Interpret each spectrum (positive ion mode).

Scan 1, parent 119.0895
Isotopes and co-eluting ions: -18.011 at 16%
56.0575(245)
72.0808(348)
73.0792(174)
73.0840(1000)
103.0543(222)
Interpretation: Precursor loses CH2O2 to 73.0840. No formula scored well. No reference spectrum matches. Elutes at 14.6 min. Energy setting: 50.

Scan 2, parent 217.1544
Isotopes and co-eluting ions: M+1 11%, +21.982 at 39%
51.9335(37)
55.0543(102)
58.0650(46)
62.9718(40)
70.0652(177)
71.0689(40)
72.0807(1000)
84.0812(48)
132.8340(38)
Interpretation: C10H21N2O3+; most likely C10H20N2O3 as [M+H]+. No structure assigned. Elutes at 13.6 min. Energy setting: 50.
Possible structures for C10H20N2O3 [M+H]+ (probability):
  Valylvaline, CC(C)C(N)C(=O)NC(C(=O)O)C(C)C 0.12
  something else 0.88
Assigned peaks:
  55.0543: C4H7+
  58.0650: C3H8N+
  70.0652: C4H8N+
  72.0807: C4H10N+
  84.0812: C5H10N+

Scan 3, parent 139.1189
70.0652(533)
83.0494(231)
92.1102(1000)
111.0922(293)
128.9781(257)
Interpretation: The ion at 70.0652 would be the monomer if this is a proton-bound dimer. No formula scored well. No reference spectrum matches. Elutes at 16.5 min. Energy setting: 50.

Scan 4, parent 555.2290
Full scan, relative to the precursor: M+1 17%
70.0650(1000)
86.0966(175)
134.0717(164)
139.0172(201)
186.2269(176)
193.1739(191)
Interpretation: Small ions: 86.0966 C5H12N+, 70.0650 C4H8N+. No formula scored well. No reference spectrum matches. Elutes at 10.3 min. Energy setting: 50.

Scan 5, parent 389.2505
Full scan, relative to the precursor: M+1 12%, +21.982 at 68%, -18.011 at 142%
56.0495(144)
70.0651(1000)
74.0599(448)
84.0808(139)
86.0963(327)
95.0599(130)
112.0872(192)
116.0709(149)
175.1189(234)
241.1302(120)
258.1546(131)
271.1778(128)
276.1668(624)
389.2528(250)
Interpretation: Tentatively threonylisoleucylarginine, CCC(C)C(NC(=O)C(N)C(C)O)C(=O)NC(CCCN=C(N)N)C(=O)O or a related isomer (C16H32N6O5, [M+H]+). Elutes at 10.5 min. Energy setting: 50.
Assigned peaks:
  56.0495: C3H6N+
  70.0651: C4H8N+
  74.0599: C3H8NO+
  84.0808: C5H10N+
  86.0963: C5H12N+
  95.0599: C5H7N2+
  112.0872: C5H10N3+
  116.0709: C5H10NO2+
  175.1189: C6H15N4O2+
  241.1302: C10H17N4O3+
  276.1668: C10H22N5O4+
  389.2528: precursor

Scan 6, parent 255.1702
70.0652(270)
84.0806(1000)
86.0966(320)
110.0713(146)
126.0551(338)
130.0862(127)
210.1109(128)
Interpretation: Ion formula probably C13H23N2O3+. The spectrum may be mixed. Elutes at 16.4 min. Energy setting: 50.
Assigned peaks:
  70.0652: C4H8N+
  84.0806: C5H10N+
  86.0966: C5H12N+
  126.0551: C6H8NO2+
  130.0862: C6H12NO2+

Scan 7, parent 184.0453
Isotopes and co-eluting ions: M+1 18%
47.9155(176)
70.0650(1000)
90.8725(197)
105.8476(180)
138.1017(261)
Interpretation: No formula scored well. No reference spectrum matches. Elutes at 16.7 min. Energy setting: 50.

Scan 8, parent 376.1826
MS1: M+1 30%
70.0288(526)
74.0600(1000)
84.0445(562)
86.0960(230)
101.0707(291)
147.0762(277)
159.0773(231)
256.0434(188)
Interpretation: Ranked ion formulas (unconfirmed): C14H26N5O7+ (score 0.65, explains 81%). The first would be C14H25N5O7 as [M+H]+. Assuming C14H26N5O7+: assigned ions: 159.0773 C6H11N2O3+, 147.0762 C5H11N2O3+, 101.0707 C4H9N2O+, 86.0960 C5H12N+, 84.0445 C4H6NO+, 74.0600 C3H8NO+, 70.0288 C3H4NO+. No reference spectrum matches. Elutes at 10.2 min. Energy setting: 50.

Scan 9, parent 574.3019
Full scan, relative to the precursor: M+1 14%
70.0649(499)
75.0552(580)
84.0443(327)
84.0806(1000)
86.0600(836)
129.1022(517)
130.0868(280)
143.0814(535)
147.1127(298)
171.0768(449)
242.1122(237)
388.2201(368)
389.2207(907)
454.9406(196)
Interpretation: C23H41N8O9+; most likely C23H40N8O9 as [M+H]+. No structure assigned. Likely class: Carboxylic acids and derivatives. The selected precursor is its M+1 isotope peak. Elutes at 14.3 min. Energy setting: 50.

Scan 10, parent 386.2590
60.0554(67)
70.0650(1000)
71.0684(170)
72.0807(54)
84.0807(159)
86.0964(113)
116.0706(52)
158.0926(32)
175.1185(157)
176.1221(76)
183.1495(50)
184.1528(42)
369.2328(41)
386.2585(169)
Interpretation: C17H33N6O4+; most likely C17H32N6O4 as [M+H]+. No structure assigned. The selected precursor is its M+1 isotope peak. Elutes at 9.0 min. Energy setting: 50.

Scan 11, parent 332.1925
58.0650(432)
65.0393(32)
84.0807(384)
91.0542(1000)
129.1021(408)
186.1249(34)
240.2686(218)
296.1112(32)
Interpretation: Ranked ion formulas (unconfirmed): C13H26N5O5+ (score 0.80, explains 74%). The first would be C13H25N5O5 as [M+H]+. Assuming C13H26N5O5+: main product ions: 129.1021 C6H13N2O+, 91.0542 C7H7+, 84.0807 C5H10N+, 58.0650 C3H8N+. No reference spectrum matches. The spectrum may be mixed. Elutes at 14.3 min. Energy setting: 50.

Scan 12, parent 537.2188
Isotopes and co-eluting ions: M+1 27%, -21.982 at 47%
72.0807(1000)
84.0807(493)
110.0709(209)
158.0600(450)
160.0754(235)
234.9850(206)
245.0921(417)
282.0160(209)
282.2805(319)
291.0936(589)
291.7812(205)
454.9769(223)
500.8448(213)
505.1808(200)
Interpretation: Small ions: 110.0709 C5H8N3+, 84.0807 C5H10N+, 72.0807 C4H10N+. No formula scored well. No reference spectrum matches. Elutes at 10.1 min. Energy setting: 50.

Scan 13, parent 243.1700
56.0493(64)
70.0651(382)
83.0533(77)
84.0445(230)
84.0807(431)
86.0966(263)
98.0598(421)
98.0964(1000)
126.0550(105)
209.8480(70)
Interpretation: Small ions: 126.0550 C6H8NO2+, 98.0964 C6H12N+, 98.0598 C5H8NO+, 86.0966 C5H12N+, 84.0807 C5H10N+, 84.0445 C4H6NO+, 70.0651 C4H8N+, 56.0493 C3H6N+. No formula scored well. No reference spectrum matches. The spectrum may be mixed. Elutes at 16.9 min. Energy setting: 50.

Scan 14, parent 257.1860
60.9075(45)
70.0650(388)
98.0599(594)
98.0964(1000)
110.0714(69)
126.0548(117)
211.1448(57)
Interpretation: Ion formula probably C13H25N2O3+. The spectrum may be mixed. Elutes at 12.1 min. Energy setting: 50.
Assigned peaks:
  70.0650: C4H8N+
  98.0599: C5H8NO+
  98.0964: C6H12N+
  126.0548: C6H8NO2+
  211.1448: C11H19N2O2+

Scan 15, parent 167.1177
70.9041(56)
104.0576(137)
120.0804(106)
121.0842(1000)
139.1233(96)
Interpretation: Ion formula probably C9H15N2O+. May be an in-source fragment. Some main peaks are unassigned, so the spectrum may be mixed. The spectrum may be mixed. Elutes at 17.7 min. Energy setting: 50.

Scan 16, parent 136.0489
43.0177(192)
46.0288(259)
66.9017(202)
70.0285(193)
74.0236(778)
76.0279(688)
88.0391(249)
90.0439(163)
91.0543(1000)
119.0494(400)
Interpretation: Precursor loses CH2O2 to 90.0439, C2H4O2 to 76.0279. Small ions: 88.0391 C3H6NO2+, 74.0236 C2H4NO2+, 70.0285 C3H4NO+, 43.0177 C2H3O+. No formula scored well. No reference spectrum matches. Elutes at 11.8 min. Energy setting: 50.

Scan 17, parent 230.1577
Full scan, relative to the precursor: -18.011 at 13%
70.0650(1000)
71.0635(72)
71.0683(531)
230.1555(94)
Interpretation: Ion formula C11H21N2O3+; adduct and structure open. The selected precursor is its M+1 isotope peak. Elutes at 17.8 min. Energy setting: 50.

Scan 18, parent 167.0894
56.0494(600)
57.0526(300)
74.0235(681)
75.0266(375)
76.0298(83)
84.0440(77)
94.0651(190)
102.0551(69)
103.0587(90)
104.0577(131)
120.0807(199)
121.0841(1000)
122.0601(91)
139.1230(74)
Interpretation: Ion formula C9H12NO2+; adduct and structure open. The selected precursor is its M+1 isotope peak. The spectrum may be mixed. Elutes at 9.4 min. Energy setting: 50.

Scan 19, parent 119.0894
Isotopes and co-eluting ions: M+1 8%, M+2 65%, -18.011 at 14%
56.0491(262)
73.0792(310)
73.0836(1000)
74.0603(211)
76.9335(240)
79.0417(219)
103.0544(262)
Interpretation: Precursor loses CH2O2 to 73.0836. No formula scored well. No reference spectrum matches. Elutes at 19.4 min. Energy setting: 50.

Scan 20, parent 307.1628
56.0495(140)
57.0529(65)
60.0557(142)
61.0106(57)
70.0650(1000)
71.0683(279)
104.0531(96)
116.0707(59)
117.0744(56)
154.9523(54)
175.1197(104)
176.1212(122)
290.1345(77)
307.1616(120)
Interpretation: C11H24N5O3S+; most likely C11H23N5O3S as [M+H]+. No structure assigned. The selected precursor is its M+1 isotope peak. Elutes at 11.8 min. Energy setting: 50.

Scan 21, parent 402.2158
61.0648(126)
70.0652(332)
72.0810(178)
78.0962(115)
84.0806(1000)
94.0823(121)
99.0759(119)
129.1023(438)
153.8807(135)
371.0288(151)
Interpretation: Small ions: 129.1023 C6H13N2O+, 84.0806 C5H10N+, 72.0810 C4H10N+, 70.0652 C4H8N+, 61.0648 C3H9O+. No formula scored well. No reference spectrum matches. Elutes at 16.6 min. Energy setting: 50.

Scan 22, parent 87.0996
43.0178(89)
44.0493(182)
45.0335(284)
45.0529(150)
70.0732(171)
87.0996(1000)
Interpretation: Ion formula probably C5H12N+. The selected precursor is its M+1 isotope peak. Elutes at 17.0 min. Energy setting: 50.

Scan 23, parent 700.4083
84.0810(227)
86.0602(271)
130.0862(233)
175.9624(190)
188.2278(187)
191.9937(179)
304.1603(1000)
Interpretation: Small ions: 130.0862 C6H12NO2+, 86.0602 C4H8NO+, 84.0810 C5H10N+. No formula scored well. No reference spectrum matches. The spectrum may be mixed. Elutes at 14.5 min. Energy setting: 50.

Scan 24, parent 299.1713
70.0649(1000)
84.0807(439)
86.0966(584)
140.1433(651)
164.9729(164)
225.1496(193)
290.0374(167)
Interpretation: Ranked ion formulas (unconfirmed): C13H23N4O4+ (score 0.60, explains 72%). The first would be C13H22N4O4 as [M+H]+. Assuming C13H23N4O4+: fragment formulas: 140.1433 C9H18N+, 86.0966 C5H12N+, 84.0807 C5H10N+, 70.0649 C4H8N+. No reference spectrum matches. Elutes at 11.6 min. Energy setting: 50.

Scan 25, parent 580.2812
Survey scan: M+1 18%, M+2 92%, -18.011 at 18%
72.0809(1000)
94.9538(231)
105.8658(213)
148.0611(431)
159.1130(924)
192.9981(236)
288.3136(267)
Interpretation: Small ions: 159.1130 C7H15N2O2+, 72.0809 C4H10N+. No formula scored well. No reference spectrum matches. Elutes at 10.1 min. Energy setting: 50.

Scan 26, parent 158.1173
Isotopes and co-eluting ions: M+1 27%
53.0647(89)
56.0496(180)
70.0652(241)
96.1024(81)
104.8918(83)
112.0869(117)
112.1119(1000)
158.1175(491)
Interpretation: Precursor loses CH2O2 to 112.1119. Small ions: 112.1119 C7H14N+, 112.0869 C5H10N3+, 70.0652 C4H8N+, 56.0496 C3H6N+. No formula scored well. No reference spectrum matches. Elutes at 11.2 min. Energy setting: 50.

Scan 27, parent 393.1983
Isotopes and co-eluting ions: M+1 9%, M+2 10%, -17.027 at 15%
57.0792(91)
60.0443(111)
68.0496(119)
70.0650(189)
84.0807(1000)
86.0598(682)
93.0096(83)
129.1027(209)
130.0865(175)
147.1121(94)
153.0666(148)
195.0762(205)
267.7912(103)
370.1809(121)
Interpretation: Small ions: 130.0865 C6H12NO2+, 86.0598 C4H8NO+, 84.0807 C5H10N+, 70.0650 C4H8N+, 68.0496 C4H6N+, 60.0443 C2H6NO+. No formula scored well. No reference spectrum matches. Elutes at 14.1 min. Energy setting: 50.

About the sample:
Acquired on: Thermo Orbitrap Exploris 240
Run type: pooled QC
This injection: material: Bacterial cells
Title: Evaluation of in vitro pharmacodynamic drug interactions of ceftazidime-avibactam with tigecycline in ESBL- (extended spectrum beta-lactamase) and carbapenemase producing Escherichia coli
